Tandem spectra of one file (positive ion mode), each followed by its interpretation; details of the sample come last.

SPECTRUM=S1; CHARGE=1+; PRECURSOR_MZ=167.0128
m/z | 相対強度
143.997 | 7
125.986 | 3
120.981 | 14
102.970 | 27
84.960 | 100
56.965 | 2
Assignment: Likely inorganic or metal-containing ion. (p = 0.80). Retention 3.2 min.

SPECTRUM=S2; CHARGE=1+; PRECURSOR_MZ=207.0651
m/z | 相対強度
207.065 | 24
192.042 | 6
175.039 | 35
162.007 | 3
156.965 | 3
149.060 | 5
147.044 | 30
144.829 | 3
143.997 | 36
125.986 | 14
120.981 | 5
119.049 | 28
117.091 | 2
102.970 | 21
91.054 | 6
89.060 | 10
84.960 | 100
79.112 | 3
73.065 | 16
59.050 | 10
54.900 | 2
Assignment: The ion is C11H11O4+. Much of the strong signal is not assigned to this ion. Retention 3.0 min.

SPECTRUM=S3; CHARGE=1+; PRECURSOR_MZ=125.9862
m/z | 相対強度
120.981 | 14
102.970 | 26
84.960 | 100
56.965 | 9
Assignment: Likely calcium adduct ion: CaC3H4NO2+. (p = 0.65). Retention 3.3 min.

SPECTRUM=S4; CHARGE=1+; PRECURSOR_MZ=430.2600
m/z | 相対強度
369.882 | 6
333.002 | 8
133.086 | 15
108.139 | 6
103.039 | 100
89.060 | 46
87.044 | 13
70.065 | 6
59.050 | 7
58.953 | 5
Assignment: Likely magnesium adduct ion: MgC16H39N4O6Na+. (p = 0.55). Retention 3.0 min.

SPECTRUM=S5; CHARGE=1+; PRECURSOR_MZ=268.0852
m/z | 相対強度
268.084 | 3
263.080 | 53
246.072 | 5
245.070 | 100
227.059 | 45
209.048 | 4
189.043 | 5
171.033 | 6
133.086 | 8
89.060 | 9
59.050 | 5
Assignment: Fragments with one fitting formula: 133.086 C6H13O3+, 89.060 C4H9O2+, 59.050 C3H7O+. No confident formula. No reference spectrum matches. Retention 3.2 min.

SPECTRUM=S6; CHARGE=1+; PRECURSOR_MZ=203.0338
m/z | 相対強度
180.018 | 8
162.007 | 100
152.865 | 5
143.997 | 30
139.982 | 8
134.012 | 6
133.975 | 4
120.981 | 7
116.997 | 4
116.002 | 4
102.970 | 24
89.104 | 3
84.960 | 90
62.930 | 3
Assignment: Likely calcium adduct ion: CaC5H11N2O4+. (p = 0.66). Retention 3.0 min.

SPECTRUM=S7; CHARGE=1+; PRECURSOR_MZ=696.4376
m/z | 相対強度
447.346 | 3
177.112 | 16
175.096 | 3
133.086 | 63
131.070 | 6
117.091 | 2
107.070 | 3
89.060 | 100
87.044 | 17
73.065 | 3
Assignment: Likely HO-PEG15-OH, OCCOCCOCCOCCOCCOCCOCCOCCOCCOCCOCCOCCOCCOCCOCCO (C30H62O16, [M+NH4]+). Likely class: Organooxygen compounds. (p = 0.89). Retention 3.2 min.
Annotated peaks: 177.112 C8H17O4+ (piece *CCOCCOCCOCCO); 133.086 C6H13O3+ (piece *CCOCCOCCO); 131.070 C6H11O3+; 89.060 C4H9O2+ (piece *CCOCCO); 87.044 C4H7O2+
Possible structures for C30H62O16 [M+NH4]+ (probability): HO-PEG15-OH, OCCOCCOCCOCCOCCOCCOCCOCCOCCOCCOCCOCCOCCOCCOCCO: 0.89; something else: 0.11

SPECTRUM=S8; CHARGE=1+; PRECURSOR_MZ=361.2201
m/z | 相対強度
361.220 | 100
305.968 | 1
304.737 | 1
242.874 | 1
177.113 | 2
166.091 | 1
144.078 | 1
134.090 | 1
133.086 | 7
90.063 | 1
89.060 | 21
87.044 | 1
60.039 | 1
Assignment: Best ion formula, uncertain: C16H34NaO7+. Another ion of the same compound would help confirm this. (p = 0.66). Retention 3.2 min.
Annotated peaks: 361.220 C16H34NaO7+ precursor; 177.113 C8H17O4+; 133.086 C6H13O3+; 89.060 C4H9O2+; 87.044 C4H7O2+

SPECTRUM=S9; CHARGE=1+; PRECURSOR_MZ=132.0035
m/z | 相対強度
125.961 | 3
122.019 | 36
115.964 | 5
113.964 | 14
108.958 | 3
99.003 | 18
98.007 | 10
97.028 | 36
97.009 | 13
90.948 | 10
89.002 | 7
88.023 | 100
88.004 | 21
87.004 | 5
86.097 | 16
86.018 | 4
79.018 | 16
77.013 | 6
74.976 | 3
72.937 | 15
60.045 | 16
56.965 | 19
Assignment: No confident formula. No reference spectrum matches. Retention 3.2 min.

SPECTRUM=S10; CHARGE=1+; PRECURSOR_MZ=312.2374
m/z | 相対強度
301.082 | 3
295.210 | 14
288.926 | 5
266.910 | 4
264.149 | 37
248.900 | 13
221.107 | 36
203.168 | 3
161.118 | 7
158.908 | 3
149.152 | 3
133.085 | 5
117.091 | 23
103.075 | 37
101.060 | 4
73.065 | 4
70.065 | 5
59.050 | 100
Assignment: Ion C14H34NO6+, likely [M+NH4]+ of C14H30O6; structure open. Likely class: Organooxygen compounds. This scan alone may not settle the call. (p = 0.87). Retention 3.0 min.
Annotated peaks: 161.118 C8H17O3+; 133.085 C6H13O3+; 117.091 C6H13O2+; 103.075 C5H11O2+; 101.060 C5H9O2+; 59.050 C3H7O+
Possible structures for C14H30O6 [M+NH4]+ (probability): COCCOCCCOCCCOCCOCCOC (in silico): 0.10; COCCOCCCOCCOCCCOCCOC (in silico): 0.03; OCCCOCCCOCCCOCCOCCCO (in silico): 0.03; something else: 0.84

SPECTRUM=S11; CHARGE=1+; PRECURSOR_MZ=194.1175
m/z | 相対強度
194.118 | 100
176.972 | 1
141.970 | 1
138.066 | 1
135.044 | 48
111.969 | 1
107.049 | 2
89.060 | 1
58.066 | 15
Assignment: [M]+ of C11H16NO2; best candidate, uncertain: (4-carboxyphenyl)methyl-trimethylazanium, C[N+](C)(C)Cc1ccc(C(=O)O)cc1. (p = 0.57). Retention 3.2 min.
Annotated peaks: 194.118 C11H16NO2+ precursor; 135.044 C8H7O2+ (C3H9N lost); 58.066 C3H8N+
Possible structures for C11H16NO2 [M]+ (probability): (4-carboxyphenyl)methyl-trimethylazanium, C[N+](C)(C)Cc1ccc(C(=O)O)cc1: 0.57; (3-carboxyphenyl)methyl-trimethylazanium, C[N+](C)(C)Cc1cccc(C(=O)O)c1: 0.06; something else: 0.37

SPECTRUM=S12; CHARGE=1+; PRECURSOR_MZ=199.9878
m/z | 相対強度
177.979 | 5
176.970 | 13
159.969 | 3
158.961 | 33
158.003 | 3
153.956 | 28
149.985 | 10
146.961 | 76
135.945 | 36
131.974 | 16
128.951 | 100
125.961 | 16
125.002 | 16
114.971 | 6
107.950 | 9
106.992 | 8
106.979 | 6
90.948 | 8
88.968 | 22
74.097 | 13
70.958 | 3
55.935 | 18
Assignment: Likely inorganic or metal-containing ion. (p = 0.80). Retention 3.2 min.

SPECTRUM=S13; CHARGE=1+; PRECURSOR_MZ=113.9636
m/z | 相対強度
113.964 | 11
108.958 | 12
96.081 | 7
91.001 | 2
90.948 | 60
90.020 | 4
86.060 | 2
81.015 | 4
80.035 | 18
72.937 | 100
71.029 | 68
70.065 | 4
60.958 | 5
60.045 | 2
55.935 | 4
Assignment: Likely iron adduct ion: FeC2H4NO+. (p = 0.97). Retention 3.2 min.

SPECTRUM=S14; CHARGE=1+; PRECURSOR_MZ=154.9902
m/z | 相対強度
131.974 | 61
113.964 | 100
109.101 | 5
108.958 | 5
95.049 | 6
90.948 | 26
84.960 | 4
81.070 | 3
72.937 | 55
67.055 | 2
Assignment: Likely inorganic or metal-containing ion. (p = 0.80). Retention 3.1 min.

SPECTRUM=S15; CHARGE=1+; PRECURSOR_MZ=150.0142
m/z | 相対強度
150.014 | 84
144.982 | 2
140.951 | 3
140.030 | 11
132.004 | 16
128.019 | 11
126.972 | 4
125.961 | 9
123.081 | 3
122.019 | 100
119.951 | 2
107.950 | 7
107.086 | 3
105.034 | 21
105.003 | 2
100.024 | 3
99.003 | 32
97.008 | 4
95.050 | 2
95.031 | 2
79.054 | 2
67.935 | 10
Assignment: Losses from the precursor: H2O to 132.004, CO to 122.019. No confident formula. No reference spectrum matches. Retention 2.9 min.

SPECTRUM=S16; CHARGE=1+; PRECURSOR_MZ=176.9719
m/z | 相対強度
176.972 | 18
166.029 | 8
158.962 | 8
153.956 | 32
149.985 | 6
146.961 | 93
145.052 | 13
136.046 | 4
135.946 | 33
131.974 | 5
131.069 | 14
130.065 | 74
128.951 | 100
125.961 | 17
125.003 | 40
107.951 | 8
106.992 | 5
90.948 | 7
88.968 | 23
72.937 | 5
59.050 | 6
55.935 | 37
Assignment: Likely inorganic or metal-containing ion. (p = 0.80). Retention 3.2 min.

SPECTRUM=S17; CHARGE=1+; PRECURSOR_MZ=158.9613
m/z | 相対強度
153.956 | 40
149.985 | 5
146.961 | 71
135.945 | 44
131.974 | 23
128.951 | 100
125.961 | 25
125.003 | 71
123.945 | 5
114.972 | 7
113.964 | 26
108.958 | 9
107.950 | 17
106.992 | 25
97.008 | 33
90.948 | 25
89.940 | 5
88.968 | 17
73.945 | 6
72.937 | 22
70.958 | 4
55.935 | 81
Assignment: Likely inorganic or metal-containing ion. (p = 0.80). Retention 3.3 min.

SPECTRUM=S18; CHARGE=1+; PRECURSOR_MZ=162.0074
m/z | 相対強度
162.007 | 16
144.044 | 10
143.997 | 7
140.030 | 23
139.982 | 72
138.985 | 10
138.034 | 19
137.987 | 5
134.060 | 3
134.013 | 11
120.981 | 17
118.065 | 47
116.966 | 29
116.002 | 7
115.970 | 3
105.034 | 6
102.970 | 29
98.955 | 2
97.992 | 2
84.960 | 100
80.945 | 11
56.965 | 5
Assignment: Likely inorganic or metal-containing ion. (p = 0.80). Retention 2.9 min.

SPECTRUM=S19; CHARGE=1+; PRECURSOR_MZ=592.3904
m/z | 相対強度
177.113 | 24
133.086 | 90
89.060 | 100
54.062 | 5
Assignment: Ion C26H58NO13+, likely [M+NH4]+ of C26H54O13; structure open. Likely class: Organooxygen compounds. (p = 0.82). Retention 3.0 min.
Annotated peaks: 177.113 C8H17O4+; 133.086 C6H13O3+; 89.060 C4H9O2+
Possible structures for C26H54O13 [M+NH4]+ (probability): CCOCCOCCOCCOCCOCCOCCOCCOCCOCCOCCOCCOCCO: 0.16; OCCOCCOCCOCCOCCOCCCCOCCOCCOCCOCCOCCOCCO: 0.09; something else: 0.75

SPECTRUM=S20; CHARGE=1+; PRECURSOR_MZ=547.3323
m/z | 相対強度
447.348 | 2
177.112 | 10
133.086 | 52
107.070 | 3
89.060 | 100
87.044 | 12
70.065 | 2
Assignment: Likely dodecaethylene glycol, OCCOCCOCCOCCOCCOCCOCCOCCOCCOCCOCCOCCO (C24H50O13, [M+H]+). Likely class: Organooxygen compounds. (p = 0.84). Retention 3.0 min.
Annotated peaks: 177.112 C8H17O4+ (piece *CCOCCOCCOCCO); 133.086 C6H13O3+ (piece *CCOCCOCCO); 89.060 C4H9O2+ (piece *CCOCCO); 87.044 C4H7O2+
Possible structures for C24H50O13 [M+H]+ (probability): dodecaethylene glycol, OCCOCCOCCOCCOCCOCCOCCOCCOCCOCCOCCOCCO: 0.84; something else: 0.16

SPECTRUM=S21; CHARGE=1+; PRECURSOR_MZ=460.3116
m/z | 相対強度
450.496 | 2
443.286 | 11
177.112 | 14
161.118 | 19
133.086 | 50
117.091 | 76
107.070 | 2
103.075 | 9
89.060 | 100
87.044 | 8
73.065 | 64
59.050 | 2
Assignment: Likely PEG-10EO, CCOCCOCCOCCOCCOCCOCCOCCOCCOCCO (C20H42O10, [M+NH4]+). Likely class: Organooxygen compounds. (p = 0.74). Retention 3.2 min.
Annotated peaks: 443.286 C20H43O10+ (NH3 lost); 177.112 C8H17O4+; 161.118 C8H17O3+ (piece *CCOCCOCCOCC); 133.086 C6H13O3+; 117.091 C6H13O2+ (piece *CCOCCOCC); 103.075 C5H11O2+ (piece *COCCOCC); 89.060 C4H9O2+; 87.044 C4H7O2+; 73.065 C4H9O+ (piece *CCOCC)
Possible structures for C20H42O10 [M+NH4]+ (probability): PEG-10EO, CCOCCOCCOCCOCCOCCOCCOCCOCCOCCO: 0.74; something else: 0.26

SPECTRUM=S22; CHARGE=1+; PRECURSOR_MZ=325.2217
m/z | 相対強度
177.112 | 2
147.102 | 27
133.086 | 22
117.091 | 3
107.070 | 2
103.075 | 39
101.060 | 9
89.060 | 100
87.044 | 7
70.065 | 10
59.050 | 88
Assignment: Fragments with one fitting formula: 147.102 C7H15O3+, 133.086 C6H13O3+, 103.075 C5H11O2+, 101.060 C5H9O2+, 89.060 C4H9O2+, 87.044 C4H7O2+, 70.065 C4H8N+, 59.050 C3H7O+. Possible markers: 133.086 (polyethylene glycol unit), 89.060 (polyethylene glycol unit). No confident formula. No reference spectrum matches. Retention 2.9 min.

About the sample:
Organism: Homo sapiens
Mass spectrometer: Q Exactive
Time: waking
Extract: 80% methanol
Material: saliva
Project: SEED - Saliva Dataset
Tags: saliva, human, SEED
